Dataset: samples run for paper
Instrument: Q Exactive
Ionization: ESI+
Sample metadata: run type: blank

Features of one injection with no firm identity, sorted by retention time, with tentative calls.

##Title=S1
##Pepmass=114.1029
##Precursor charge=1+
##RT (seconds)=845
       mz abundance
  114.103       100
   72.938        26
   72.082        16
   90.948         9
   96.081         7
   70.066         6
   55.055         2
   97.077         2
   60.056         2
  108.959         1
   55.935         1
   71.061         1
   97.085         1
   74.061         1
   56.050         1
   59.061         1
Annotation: Ion formula probably C5H12N3+.

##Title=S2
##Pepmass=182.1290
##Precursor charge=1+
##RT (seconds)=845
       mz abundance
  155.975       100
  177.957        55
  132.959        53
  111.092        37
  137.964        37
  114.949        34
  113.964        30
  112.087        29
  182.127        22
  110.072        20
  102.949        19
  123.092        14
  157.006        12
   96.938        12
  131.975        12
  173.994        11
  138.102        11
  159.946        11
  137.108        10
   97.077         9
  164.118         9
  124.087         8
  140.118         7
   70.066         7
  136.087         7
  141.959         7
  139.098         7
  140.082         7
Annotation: Low-mass fragments fit 70.066 C4H8N+. No confident formula. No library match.

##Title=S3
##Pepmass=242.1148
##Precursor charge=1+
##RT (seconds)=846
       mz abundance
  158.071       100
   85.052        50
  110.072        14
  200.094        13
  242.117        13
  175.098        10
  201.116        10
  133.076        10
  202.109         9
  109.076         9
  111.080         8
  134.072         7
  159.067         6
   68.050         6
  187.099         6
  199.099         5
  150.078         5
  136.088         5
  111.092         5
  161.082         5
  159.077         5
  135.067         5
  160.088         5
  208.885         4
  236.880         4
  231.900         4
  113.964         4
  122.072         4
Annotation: Ion formula probably C11H12N7+.
Fragment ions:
- 68.050 = C4H6N+
- 109.076 = C6H9N2+
- 110.072 = C5H8N3+
- 133.076 = C8H9N2+
- 134.072 = C7H8N3+
- 135.067 = C6H7N4+
- 136.088 = C7H10N3+
- 150.078 = C6H8N5+
- 158.071 = C9H8N3+
- 159.067 = C8H7N4+
- 160.088 = C9H10N3+
- 161.082 = C8H9N4+
- 175.098 = C9H11N4+
- 187.099 = C10H11N4+
- 200.094 = C10H10N5+
- 202.109 = C10H12N5+
- 242.117 = C11H12N7+ (precursor)

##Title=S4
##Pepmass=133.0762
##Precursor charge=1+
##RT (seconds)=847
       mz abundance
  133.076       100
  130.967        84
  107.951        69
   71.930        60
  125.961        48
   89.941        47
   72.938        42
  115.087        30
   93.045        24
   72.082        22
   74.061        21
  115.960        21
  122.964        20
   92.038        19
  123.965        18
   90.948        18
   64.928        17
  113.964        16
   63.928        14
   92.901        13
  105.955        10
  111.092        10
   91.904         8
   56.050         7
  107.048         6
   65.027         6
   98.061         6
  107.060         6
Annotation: Ion formula probably C8H9N2+. This ion alone may not settle the call. Much of the strong signal is not assigned to this ion.

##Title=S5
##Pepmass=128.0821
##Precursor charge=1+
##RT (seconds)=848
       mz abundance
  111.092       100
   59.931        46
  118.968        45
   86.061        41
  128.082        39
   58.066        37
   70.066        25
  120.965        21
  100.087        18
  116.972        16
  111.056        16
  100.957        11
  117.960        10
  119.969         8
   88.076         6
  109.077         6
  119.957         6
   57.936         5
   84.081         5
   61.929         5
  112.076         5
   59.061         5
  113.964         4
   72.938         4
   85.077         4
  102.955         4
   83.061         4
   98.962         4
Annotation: Likely formula C5H9N3O ([M+H]+, ion C5H10N3O+). Much of the strong signal is not assigned to this ion.

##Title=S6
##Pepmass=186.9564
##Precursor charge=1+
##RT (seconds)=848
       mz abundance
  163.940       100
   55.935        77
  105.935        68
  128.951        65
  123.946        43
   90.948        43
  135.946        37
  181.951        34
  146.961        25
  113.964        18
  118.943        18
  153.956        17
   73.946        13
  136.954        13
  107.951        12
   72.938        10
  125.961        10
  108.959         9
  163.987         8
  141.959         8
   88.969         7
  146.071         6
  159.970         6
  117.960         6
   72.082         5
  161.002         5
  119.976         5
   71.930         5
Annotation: Likely inorganic or metal-containing ion.

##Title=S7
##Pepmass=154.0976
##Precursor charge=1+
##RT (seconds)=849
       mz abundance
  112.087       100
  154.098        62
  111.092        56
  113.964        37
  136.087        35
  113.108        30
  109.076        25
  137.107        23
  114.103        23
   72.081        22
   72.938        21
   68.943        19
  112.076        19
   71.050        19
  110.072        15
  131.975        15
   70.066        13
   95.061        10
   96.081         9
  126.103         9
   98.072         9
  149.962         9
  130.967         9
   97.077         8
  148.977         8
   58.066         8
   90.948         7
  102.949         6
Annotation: Likely formula C7H11N3O ([M+H]+, ion C7H12N3O+).
Chance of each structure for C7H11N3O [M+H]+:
- N-Acetylhistamine, CC(=O)NCCc1c[nH]cn1 (0.25)
- something else (0.75)
Fragment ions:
- 58.066 = C3H8N+
- 70.066 = C4H8N+
- 71.050 = C4H7O+
- 72.081 = C4H10N+
- 95.061 = C5H7N2+
- 96.081 = C6H10N+
- 97.077 = C5H9N2+
- 98.072 = C4H8N3+
- 109.076 = C6H9N2+
- 110.072 = C5H8N3+
- 111.092 = C6H11N2+
- 112.076 = C6H10NO+
- 112.087 = C5H10N3+
- 126.103 = C6H12N3+
- 136.087 = C7H10N3+
- 154.098 = C7H12N3O+ (precursor)

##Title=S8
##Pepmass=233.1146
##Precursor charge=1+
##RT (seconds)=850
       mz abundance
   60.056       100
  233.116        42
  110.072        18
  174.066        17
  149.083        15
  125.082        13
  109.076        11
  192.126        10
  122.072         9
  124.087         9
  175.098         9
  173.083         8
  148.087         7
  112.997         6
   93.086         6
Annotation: No confident formula. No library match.

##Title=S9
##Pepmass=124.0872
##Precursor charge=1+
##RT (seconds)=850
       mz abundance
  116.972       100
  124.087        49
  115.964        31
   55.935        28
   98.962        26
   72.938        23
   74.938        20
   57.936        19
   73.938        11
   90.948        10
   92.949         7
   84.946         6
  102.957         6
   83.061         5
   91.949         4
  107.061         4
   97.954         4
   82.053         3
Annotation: Likely inorganic or metal-containing ion.

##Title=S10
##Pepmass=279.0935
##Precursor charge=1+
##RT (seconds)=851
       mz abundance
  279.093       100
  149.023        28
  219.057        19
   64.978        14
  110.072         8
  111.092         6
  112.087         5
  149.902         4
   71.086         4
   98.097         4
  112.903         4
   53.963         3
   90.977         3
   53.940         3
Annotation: Low-mass fragments fit 98.097 C6H12N+, 71.086 C5H11+. No confident formula. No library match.

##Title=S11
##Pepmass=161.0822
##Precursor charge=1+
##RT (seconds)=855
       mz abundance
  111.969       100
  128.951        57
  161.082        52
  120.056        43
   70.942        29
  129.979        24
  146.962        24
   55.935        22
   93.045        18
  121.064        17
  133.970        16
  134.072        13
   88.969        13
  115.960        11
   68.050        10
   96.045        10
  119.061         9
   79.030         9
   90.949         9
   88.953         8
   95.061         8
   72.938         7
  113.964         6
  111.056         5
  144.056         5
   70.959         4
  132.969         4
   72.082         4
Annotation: Ion formula probably C8H9N4+. This spectrum alone may not be enough to confirm it. Much of the strong signal is not assigned to this ion.

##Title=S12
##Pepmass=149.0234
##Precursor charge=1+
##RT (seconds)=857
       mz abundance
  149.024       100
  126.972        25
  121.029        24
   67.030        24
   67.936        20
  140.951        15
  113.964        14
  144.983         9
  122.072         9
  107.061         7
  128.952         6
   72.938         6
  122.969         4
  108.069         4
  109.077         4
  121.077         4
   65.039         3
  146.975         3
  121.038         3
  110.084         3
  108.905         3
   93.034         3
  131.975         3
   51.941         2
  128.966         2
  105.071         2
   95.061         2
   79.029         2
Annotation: Ion formula probably C8H5O3+.

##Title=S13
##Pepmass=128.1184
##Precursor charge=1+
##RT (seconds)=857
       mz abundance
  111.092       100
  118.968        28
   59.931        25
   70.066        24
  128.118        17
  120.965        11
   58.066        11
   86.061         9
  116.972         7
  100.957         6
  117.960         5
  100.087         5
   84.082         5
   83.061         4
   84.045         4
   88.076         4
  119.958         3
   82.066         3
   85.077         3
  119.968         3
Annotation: Likely formula C6H13N3 ([M+H]+, ion C6H14N3+).
Fragment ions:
- 58.066 = C3H8N+
- 70.066 = C4H8N+
- 83.061 = C4H7N2+
- 84.082 = C5H10N+
- 100.087 = C4H10N3+
- 111.092 = C6H11N2+
- 128.118 = C6H14N3+ (precursor)

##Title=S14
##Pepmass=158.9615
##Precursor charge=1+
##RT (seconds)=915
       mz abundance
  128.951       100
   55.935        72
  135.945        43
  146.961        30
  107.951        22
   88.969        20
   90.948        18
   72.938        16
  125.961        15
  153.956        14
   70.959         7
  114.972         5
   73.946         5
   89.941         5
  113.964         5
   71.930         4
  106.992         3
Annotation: Likely inorganic or metal-containing ion.

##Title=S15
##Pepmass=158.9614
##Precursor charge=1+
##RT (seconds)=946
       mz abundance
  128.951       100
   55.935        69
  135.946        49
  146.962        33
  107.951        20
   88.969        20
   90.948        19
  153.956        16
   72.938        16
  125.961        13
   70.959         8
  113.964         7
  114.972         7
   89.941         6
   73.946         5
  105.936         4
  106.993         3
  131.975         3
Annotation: Likely inorganic or metal-containing ion.

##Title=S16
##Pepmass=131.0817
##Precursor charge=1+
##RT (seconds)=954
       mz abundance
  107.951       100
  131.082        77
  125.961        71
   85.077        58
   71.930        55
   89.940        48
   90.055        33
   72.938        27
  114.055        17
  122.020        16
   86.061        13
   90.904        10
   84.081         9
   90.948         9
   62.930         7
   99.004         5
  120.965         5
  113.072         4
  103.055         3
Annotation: Ion formula probably C5H11N2O2+. Much of the strong signal is not assigned to this ion.
